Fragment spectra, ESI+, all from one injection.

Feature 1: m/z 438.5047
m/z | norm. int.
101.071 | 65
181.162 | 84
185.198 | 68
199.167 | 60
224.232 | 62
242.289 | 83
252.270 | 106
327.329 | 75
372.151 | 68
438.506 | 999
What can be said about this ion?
Best ion formula, uncertain: C30H64N+. A better scan would help confirm this. Observed at 13.0 min.

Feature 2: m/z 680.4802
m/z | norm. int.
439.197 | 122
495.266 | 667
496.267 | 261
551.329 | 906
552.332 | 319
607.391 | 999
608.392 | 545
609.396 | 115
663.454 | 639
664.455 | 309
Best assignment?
[M+NH4]+ of C42H63O4P; probably Tris(2,4-di-tert-butylphenyl)phosphate, CC(C)(C)c1ccc(OP(=O)(Oc2ccc(C(C)(C)C)cc2C(C)(C)C)Oc2ccc(C(C)(C)C)cc2C(C)(C)C)c(C(C)(C)C)c1 or a near isomer. Class: Organic phosphoric acids and derivatives. Confidence 0.83. Observed at 10.6 min.
Assigned peaks: m/z 495.266 C30H40O4P+ | m/z 551.329 C34H48O4P+ | m/z 607.391 C38H56O4P+ (C4H11N lost) | m/z 663.454 C42H64O4P+ (NH3 lost)
Ranked candidates for C42H63O4P [M+NH4]+: Tris(2,4-di-tert-butylphenyl)phosphate, CC(C)(C)c1ccc(OP(=O)(Oc2ccc(C(C)(C)C)cc2C(C)(C)C)Oc2ccc(C(C)(C)C)cc2C(C)(C)C)c(C(C)(C)C)c1: 0.41 | none of these: 0.59

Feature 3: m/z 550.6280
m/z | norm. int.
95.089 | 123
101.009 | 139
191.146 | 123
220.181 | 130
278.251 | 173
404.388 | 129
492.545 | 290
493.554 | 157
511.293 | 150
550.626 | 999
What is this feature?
Best ion formula, uncertain: C38H80N+. Much of the strong signal is not assigned to this ion. Observed at 10.1 min.

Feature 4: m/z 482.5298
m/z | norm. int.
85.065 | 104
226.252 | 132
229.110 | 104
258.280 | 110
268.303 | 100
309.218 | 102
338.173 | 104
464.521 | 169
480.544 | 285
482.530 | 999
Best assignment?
Precursor loses H2O to 464.521. Observed at 8.9 min.

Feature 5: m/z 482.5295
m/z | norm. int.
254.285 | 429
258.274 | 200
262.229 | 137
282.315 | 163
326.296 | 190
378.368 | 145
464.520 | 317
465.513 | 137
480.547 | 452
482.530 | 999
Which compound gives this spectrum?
Precursor loses H2O to 464.520. Observed at 9.0 min.

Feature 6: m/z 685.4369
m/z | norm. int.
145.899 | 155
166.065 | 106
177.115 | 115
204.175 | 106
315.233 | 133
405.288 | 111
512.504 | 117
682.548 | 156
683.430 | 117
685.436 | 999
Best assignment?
Composition C42H63NaO4P+; not identified further. This ion alone may not settle the call. Observed at 10.4 min.

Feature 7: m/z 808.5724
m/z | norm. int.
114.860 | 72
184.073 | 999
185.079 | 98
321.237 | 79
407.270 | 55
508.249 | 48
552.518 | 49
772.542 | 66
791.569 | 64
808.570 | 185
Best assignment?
Likely formula C42H82NO11P ([M+H]+, ion C42H83NO11P+). Class: Glycerophospholipids. Confidence 0.77. Observed at 7.8 min.
Assigned peaks: m/z 772.542 C42H79NO9P+ (2 H2O lost) | m/z 808.570 precursor
Ranked candidates: CCCCCCCCCCCCCCCC(=O)OCC(COP(=O)([O-])OCC[N+](C)(C)C)OC(=O)CCCCCCCC1OOC(CCCCCCCC)O1 as [M+H]+: 0.38 | CCCCCCCCCCCCCCCC(=O)OCC(COP(=O)(O)OCC[N+](C)(C)C)OC(=O)CCCCCCCC1OOOC1CCCCCCCC as [M]+: 0.09 | none of these: 0.53

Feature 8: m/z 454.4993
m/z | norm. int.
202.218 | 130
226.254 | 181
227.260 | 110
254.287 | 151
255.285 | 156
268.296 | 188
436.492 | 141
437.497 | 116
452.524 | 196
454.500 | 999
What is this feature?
Best ion formula, uncertain: C30H64NO+. A better scan would help confirm this. Observed at 13.0 min.

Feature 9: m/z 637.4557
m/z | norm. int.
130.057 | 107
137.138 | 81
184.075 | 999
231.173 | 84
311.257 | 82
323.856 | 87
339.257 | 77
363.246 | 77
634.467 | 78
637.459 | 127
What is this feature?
Tentatively the lipid PC 24:1 (C32H62NO8P, [M+NH4]+). Confidence 0.57. Observed at 8.9 min.
Assigned peaks: m/z 231.173 C16H23O+ | m/z 311.257 C19H35O3+ | m/z 637.459 precursor

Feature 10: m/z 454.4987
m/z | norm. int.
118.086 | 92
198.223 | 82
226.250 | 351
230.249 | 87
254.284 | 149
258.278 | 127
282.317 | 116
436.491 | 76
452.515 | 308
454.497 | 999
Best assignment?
Best ion formula, uncertain: C30H64NO+. A better scan would help confirm this. Observed at 12.0 min.

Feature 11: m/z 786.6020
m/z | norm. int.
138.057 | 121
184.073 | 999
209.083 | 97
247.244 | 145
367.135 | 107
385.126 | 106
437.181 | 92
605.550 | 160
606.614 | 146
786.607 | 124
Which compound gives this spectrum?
Best ion formula, uncertain: C44H85NO8P+. Class: Glycerophospholipids. Confidence 0.81. Observed at 7.3 min.
Assigned peaks: m/z 247.244 C18H31+ | m/z 605.550 C39H73O4+ | m/z 786.607 precursor

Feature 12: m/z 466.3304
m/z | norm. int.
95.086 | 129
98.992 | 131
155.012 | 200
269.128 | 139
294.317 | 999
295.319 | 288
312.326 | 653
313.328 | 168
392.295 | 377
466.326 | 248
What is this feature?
Tentatively the lipid LPE O-18:1 (C23H48NO6P, [M+H]+). Confidence 0.62. Observed at 7.7 min.
Assigned peaks: m/z 95.086 C7H11+ | m/z 294.317 C20H40N+ | m/z 312.326 C20H42NO+ | m/z 466.326 precursor

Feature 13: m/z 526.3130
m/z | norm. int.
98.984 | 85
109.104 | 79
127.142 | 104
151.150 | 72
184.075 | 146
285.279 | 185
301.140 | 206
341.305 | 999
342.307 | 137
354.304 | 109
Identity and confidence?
Probably LPS 18:0, C24H48NO9P, as [M+H]+. Confidence 0.74. Observed at 7.2 min.
Assigned peaks: m/z 98.984 H4O4P+ | m/z 285.279 C18H37O2+ | m/z 301.140 C11H26O7P+ | m/z 341.305 C21H41O3+

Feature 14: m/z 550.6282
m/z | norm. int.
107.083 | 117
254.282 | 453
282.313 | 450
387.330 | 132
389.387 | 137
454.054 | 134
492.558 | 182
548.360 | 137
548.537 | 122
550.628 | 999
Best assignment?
Best ion formula, uncertain: C38H80N+. Observed at 11.0 min.

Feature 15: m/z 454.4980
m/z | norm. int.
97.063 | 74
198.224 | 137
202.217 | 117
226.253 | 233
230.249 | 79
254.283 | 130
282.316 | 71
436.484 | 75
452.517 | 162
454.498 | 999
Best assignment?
Best ion formula, uncertain: C30H64NO+. Observed at 12.5 min.

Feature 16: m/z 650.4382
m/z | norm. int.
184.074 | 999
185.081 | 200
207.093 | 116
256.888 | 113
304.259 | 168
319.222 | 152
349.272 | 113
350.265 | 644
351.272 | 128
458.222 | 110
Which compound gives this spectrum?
Probably PC 25:1;O, C33H64NO9P, as [M+H]+. Confidence 0.73. Observed at 7.9 min.
Assigned peaks: m/z 185.081 C9H13O4+ | m/z 349.272 C22H37O3+ | m/z 351.272 C18H39O6+

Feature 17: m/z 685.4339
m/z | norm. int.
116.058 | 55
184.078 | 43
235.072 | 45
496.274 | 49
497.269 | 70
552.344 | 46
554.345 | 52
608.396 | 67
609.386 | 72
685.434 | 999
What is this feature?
Composition C42H63NaO4P+; not identified further. This ion alone may not settle the call. Observed at 10.5 min.

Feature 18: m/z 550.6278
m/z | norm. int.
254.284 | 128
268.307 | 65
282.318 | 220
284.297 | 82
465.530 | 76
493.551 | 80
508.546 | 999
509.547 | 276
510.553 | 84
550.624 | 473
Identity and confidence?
Best ion formula, uncertain: C38H80N+. Much of the strong signal is not assigned to this ion. Observed at 12.4 min.

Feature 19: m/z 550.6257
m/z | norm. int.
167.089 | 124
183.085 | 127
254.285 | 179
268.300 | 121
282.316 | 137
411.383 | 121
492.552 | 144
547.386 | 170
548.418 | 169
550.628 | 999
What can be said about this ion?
Best ion formula, uncertain: C38H80N+. A better scan would help confirm this. Observed at 9.9 min.

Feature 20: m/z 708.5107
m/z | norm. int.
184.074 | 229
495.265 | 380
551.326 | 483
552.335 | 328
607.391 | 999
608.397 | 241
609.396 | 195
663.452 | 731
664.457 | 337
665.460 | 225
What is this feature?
Precursor loses C2H7N to 663.452. Observed at 10.5 min.

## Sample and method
MS platform: maXis
This injection: run type: medium control
Study: Bicarbonate and Pseudomonas 3D
